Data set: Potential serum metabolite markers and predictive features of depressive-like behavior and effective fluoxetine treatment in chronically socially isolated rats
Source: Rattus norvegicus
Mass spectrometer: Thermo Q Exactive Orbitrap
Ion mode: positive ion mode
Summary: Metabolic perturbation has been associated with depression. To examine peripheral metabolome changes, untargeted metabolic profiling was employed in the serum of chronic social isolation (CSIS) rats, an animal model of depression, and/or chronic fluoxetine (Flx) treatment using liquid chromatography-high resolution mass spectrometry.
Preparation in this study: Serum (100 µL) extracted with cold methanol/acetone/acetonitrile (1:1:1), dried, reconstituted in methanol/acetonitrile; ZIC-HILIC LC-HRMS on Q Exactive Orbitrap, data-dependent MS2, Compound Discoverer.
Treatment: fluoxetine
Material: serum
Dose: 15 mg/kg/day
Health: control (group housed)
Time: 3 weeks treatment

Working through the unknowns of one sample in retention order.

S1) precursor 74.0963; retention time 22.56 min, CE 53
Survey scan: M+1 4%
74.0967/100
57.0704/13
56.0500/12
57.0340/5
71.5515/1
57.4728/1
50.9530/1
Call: The ion is C4H12N+.

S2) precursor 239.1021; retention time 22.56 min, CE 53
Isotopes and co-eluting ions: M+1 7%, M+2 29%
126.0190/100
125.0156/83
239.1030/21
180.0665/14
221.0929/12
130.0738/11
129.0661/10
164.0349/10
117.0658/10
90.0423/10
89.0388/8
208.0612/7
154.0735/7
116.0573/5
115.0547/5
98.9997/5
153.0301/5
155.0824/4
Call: The ion is C13H17ClNO+. What was isolated is the M+1 isotope of that ion.

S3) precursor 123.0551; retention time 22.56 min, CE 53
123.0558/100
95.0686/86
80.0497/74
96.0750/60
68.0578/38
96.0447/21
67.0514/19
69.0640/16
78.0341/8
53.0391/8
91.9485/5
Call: The ion is C6H7N2O+. The spectrum may be mixed.

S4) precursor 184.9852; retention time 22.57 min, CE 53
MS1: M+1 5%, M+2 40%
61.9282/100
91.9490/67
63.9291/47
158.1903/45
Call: Reads as inorganic or metal-containing ion.

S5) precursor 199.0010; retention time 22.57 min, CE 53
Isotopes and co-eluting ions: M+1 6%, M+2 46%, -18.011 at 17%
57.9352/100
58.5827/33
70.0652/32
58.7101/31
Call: Reads as inorganic or metal-containing ion. This scan alone may not settle the call.

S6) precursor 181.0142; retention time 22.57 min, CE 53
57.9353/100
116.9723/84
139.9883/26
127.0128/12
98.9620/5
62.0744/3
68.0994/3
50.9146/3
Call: Reads as inorganic or metal-containing ion. The spectrum may be mixed.

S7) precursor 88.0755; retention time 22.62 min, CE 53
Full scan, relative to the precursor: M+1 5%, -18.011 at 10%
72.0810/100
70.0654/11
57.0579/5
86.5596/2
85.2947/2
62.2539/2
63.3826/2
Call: Ion C4H10NO+, likely [M+H]+ of C4H9NO; structure open.

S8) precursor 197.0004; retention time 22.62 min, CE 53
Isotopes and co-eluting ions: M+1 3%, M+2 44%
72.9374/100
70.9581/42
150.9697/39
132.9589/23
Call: Reads as inorganic or metal-containing ion.

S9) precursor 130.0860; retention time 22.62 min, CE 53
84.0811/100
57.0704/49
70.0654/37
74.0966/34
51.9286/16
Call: Ion C6H12NO2+, likely [M+H]+ of C6H11NO2; structure open. The spectrum may be mixed.
Peak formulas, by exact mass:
  m/z 57.0704 C4H9+ (C2H3NO2 lost)
  m/z 70.0654 C4H8N+ (C2H4O2 lost)
  m/z 74.0966 C4H12N+ (C2O2 lost)
  m/z 84.0811 C5H10N+ (CH2O2 lost)
Candidates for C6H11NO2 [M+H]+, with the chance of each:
  Pipecolic acid, O=C(O)C1CCCCN1 0.34
  something else 0.66

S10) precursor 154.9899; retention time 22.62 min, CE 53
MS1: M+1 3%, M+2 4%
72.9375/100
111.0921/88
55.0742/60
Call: Reads as inorganic or metal-containing ion. This scan alone may not settle the call.

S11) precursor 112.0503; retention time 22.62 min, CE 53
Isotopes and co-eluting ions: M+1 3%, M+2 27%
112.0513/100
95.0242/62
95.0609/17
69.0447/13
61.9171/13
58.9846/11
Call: Tentatively Cytosine, N=c1ccnc(O)[nH]1 or a related isomer (C4H5N3O, [M+H]+).
Peak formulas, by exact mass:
  m/z 69.0447 C3H5N2+ (HNCO lost)
  m/z 95.0242 C4H3N2O+ (NH3 lost)
  m/z 112.0513 C4H6N3O+ precursor
Candidates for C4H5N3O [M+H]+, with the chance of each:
  Cytosine, N=c1ccnc(O)[nH]1 0.48
  Imexon, NC1=NC(=O)N2CC12 0.04
  something else 0.48

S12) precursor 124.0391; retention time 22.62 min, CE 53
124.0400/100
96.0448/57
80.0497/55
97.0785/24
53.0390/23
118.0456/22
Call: Tentatively nicotinic acid, O=C(O)c1cccnc1 or a related isomer (C6H5NO2, [M+H]+). Likely class: Pyridines and derivatives. The spectrum may be mixed.
Peak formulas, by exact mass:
  m/z 53.0390 C4H5+ (C2HNO2 lost)
  m/z 80.0497 C5H6N+ (CO2 lost)
  m/z 96.0448 C5H6NO+ (CO lost)
  m/z 124.0400 C6H6NO2+ precursor
Candidates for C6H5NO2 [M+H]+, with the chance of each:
  nicotinic acid, O=C(O)c1cccnc1 0.48
  Isonicotinic acid, O=C(O)c1ccncc1 0.26
  something else 0.26

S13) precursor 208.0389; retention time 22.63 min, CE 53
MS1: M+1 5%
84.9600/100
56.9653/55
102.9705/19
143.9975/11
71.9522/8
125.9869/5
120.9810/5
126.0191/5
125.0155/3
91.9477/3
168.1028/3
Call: Reads as inorganic or metal-containing ion.

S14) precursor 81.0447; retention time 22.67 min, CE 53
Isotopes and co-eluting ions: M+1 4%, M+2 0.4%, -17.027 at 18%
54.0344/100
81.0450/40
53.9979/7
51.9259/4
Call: Ion C4H5N2+, likely [M+H]+ of C4H4N2; structure open.
Peak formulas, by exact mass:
  m/z 54.0344 C3H4N+ (HCN lost)
  m/z 81.0450 C4H5N2+ precursor
Candidates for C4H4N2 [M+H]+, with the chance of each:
  Pyrimidine, c1cncnc1 0.37
  Pyrazine, c1cnccn1 0.22
  Pyridazine, c1ccnnc1 0.07
  something else 0.34

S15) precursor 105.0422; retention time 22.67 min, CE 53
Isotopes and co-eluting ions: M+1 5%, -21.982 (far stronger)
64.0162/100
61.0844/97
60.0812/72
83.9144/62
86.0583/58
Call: Tentative composition C4H6N2Na+.
